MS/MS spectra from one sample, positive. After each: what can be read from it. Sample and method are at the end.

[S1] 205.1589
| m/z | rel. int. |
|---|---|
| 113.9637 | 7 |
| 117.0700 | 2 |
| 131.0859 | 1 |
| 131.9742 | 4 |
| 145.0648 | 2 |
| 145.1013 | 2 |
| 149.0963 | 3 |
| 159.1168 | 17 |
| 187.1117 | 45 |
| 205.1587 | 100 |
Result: Tentative composition C14H21O+. Elutes at 331 s.

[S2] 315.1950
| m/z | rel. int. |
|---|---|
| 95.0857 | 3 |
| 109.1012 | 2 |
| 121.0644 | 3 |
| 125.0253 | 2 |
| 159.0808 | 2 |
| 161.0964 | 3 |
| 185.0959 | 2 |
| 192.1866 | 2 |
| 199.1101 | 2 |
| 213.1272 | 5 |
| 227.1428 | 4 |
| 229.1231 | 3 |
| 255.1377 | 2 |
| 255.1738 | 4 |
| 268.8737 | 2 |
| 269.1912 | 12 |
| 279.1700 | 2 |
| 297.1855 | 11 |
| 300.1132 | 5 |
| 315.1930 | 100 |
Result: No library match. No confident formula. Losses from the precursor: H2O to 297.1855, C2H4O2 to 255.1738. Low-mass fragments fit 121.0644 C8H9O+, 109.1012 C8H13+, 95.0857 C7H11+. Elutes at 339 s.

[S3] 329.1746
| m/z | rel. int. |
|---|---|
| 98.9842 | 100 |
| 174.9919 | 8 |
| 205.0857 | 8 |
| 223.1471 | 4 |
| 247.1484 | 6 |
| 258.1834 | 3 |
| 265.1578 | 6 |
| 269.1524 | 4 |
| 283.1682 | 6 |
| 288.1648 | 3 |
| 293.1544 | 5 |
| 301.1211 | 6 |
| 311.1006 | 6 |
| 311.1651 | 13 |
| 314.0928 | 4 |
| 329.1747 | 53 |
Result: Composition C20H25O4+; not identified further. This scan alone may not settle the call. Elutes at 317 s.

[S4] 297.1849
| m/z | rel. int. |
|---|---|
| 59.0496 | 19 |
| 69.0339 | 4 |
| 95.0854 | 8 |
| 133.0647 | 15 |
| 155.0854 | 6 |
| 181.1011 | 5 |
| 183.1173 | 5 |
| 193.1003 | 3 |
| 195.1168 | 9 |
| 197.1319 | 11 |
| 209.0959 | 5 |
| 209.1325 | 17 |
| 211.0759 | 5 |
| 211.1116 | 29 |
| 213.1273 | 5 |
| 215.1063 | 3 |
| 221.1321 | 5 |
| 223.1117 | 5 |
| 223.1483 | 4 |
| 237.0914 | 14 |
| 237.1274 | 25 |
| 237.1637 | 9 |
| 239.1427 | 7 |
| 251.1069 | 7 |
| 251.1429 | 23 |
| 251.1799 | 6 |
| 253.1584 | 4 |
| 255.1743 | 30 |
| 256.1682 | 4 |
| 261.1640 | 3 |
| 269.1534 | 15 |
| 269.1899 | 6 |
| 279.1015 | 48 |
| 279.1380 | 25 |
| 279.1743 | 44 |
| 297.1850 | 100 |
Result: Composition C20H25O2+; not identified further. Elutes at 325 s.
Annotated peaks: m/z 59.0496 C3H7O+; m/z 69.0339 C4H5O+; m/z 95.0854 C7H11+; m/z 133.0647 C9H9O+; m/z 155.0854 C12H11+; m/z 181.1011 C14H13+; m/z 183.1173 C14H15+; m/z 193.1003 C15H13+; m/z 195.1168 C15H15+; m/z 197.1319 C15H17+; m/z 209.0959 C15H13O+; m/z 209.1325 C16H17+; m/z 211.0759 C14H11O2+; m/z 211.1116 C15H15O+; m/z 213.1273 C15H17O+; m/z 215.1063 C14H15O2+; m/z 221.1321 C17H17+; m/z 223.1117 C16H15O+; m/z 223.1483 C17H19+; m/z 237.1274 C17H17O+; m/z 237.1637 C18H21+; m/z 239.1427 C17H19O+; m/z 251.1429 C18H19O+; m/z 251.1799 C19H23+; m/z 253.1584 C18H21O+; m/z 255.1743 C18H23O+; m/z 261.1640 C20H21+; m/z 269.1534 C18H21O2+; m/z 269.1899 C19H25O+; m/z 279.1743 C20H23O+; m/z 297.1850 C20H25O2+ (precursor)

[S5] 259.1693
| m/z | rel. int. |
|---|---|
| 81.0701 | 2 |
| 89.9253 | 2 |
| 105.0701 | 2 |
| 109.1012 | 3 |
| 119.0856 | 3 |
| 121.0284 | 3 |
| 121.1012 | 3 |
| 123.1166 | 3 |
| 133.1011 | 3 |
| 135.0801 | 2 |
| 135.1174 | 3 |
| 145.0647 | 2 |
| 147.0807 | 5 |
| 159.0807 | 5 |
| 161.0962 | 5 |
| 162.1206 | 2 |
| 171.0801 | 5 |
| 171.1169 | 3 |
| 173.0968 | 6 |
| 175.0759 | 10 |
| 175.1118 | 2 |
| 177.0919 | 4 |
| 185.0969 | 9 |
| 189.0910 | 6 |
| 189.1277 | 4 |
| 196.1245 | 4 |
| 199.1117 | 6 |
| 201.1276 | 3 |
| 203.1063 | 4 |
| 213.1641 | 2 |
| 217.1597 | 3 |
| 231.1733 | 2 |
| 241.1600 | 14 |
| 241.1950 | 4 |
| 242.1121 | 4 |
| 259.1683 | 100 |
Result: Composition C17H23O2+; not identified further. Elutes at 344 s.
Annotated peaks: m/z 81.0701 C6H9+; m/z 105.0701 C8H9+; m/z 109.1012 C8H13+; m/z 119.0856 C9H11+; m/z 121.0284 C7H5O2+; m/z 121.1012 C9H13+; m/z 123.1166 C9H15+; m/z 133.1011 C10H13+; m/z 135.0801 C9H11O+; m/z 135.1174 C10H15+; m/z 145.0647 C10H9O+; m/z 147.0807 C10H11O+; m/z 159.0807 C11H11O+; m/z 161.0962 C11H13O+; m/z 171.0801 C12H11O+; m/z 171.1169 C13H15+; m/z 173.0968 C12H13O+; m/z 175.0759 C11H11O2+; m/z 175.1118 C12H15O+; m/z 177.0919 C11H13O2+; m/z 185.0969 C13H13O+; m/z 189.0910 C12H13O2+; m/z 189.1277 C13H17O+; m/z 196.1245 C15H16+•; m/z 199.1117 C14H15O+; m/z 201.1276 C14H17O+; m/z 203.1063 C13H15O2+; m/z 213.1641 C16H21+; m/z 259.1683 C17H23O2+ (precursor)

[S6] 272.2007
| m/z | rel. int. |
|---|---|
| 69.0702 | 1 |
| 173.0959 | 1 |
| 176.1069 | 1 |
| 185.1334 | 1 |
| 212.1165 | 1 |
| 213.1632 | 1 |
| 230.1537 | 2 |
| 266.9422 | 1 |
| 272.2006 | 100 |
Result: [M+H]+ of C18H25NO; best candidate, uncertain: Cyclazocine, CC1C2Cc3ccc(O)cc3C1(C)CCN2CC1CC1. Elutes at 346 s.
Annotated peaks: m/z 69.0702 C5H9+; m/z 173.0959 C12H13O+; m/z 176.1069 C11H14NO+; m/z 185.1334 C14H17+; m/z 213.1632 C16H21+; m/z 230.1537 C15H20NO+; m/z 272.2006 C18H26NO+ (precursor)
Ranked candidates for C18H25NO [M+H]+: Cyclazocine, CC1C2Cc3ccc(O)cc3C1(C)CCN2CC1CC1, p=0.67; not listed, p=0.33

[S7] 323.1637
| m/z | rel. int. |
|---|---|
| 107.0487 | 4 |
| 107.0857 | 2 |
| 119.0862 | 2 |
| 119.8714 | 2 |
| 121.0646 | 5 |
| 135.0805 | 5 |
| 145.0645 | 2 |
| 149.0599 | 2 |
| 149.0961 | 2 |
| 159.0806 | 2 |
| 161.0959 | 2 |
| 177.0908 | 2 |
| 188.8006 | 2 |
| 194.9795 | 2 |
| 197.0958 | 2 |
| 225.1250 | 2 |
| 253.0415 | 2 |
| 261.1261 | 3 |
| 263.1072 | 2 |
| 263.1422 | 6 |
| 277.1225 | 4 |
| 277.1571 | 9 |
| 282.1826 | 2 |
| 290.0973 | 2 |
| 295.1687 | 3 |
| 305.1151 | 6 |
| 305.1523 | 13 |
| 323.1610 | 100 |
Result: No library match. Ranked ion formulas (unconfirmed): C13H27N2O5S+ (score 0.13, explains 70%). Losses from the precursor: H2O to 305.1523, CH2O2 to 277.1571, C2H6O to 277.1225, C2H4O2 to 263.1422. Low-mass fragments fit 149.0961 C10H13O+, 135.0805 C9H11O+, 121.0646 C8H9O+, 107.0857 C8H11+, 107.0487 C7H7O+. Elutes at 330 s.

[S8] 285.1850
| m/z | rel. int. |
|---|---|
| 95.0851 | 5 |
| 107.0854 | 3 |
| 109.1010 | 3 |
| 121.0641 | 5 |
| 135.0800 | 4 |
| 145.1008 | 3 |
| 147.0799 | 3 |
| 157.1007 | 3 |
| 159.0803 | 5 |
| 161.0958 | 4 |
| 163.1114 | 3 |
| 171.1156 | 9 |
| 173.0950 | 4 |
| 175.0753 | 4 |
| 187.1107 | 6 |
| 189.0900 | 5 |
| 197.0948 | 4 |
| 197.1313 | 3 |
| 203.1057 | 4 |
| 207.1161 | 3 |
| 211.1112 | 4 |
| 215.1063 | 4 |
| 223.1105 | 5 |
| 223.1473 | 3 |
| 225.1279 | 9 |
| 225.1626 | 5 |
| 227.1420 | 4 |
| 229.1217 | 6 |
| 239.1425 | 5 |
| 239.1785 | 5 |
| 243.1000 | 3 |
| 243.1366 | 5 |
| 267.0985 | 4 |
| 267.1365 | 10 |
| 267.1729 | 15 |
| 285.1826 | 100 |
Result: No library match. No confident formula. Losses from the precursor: CH2O2 to 239.1785, C2H6O to 239.1425, C4H8 to 229.1217. Low-mass fragments fit 163.1114 C11H15O+, 157.1007 C12H13+, 145.1008 C11H13+, 109.1010 C8H13+, 107.0854 C8H11+, 95.0851 C7H11+. Elutes at 350 s.

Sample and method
Source given for the study: environmental samples
MS platform: Q Exactive
Method: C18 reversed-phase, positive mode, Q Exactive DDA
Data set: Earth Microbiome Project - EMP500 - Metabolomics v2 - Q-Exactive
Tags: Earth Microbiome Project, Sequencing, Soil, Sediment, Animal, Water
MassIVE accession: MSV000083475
